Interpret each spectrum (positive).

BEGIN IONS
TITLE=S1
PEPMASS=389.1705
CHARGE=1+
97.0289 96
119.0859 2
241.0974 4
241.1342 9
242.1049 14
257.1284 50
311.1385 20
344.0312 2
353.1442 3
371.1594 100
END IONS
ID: Likely formula C20H24N2O6 ([M+H]+, ion C20H25N2O6+). Confidence 0.74. tR 6.5 min.
Assigned peaks: 97.0289 C5H5O2+; 241.1342 C15H17N2O+ (loss of C5H8O5); 242.1049 C14H14N2O2+•; 257.1284 C15H17N2O2+ (loss of C5H8O4)

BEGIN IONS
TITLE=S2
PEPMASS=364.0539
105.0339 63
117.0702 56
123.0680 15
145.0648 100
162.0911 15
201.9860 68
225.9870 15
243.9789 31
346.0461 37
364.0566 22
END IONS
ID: Likely formula C17H18BrNO3 ([M+H]+, ion C17H19BrNO3+). Confidence 0.82. tR 6.5 min.
Assigned peaks: 105.0339 C7H5O+; 117.0702 C9H9+; 123.0680 C7H9NO+•; 145.0648 C10H9O+; 162.0911 C10H12NO+; 201.9860 C7H9BrNO+ (loss of C10H10O2); 225.9870 C9H9BrNO+ (loss of C8H10O2); 364.0566 precursor

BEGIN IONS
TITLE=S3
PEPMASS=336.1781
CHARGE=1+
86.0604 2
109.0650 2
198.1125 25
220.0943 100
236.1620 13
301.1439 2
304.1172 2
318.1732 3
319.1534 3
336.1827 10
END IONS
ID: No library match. Candidate ion formulas, none certain: C16H27NNaO5+, score 0.10. tR 6.6 min.

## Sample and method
Source given for the study: environmental samples
MS platform: Q Exactive
Preparation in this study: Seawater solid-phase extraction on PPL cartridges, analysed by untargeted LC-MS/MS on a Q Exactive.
Extract: PPL solid-phase extraction
Material: coastal sea water DOM
Project: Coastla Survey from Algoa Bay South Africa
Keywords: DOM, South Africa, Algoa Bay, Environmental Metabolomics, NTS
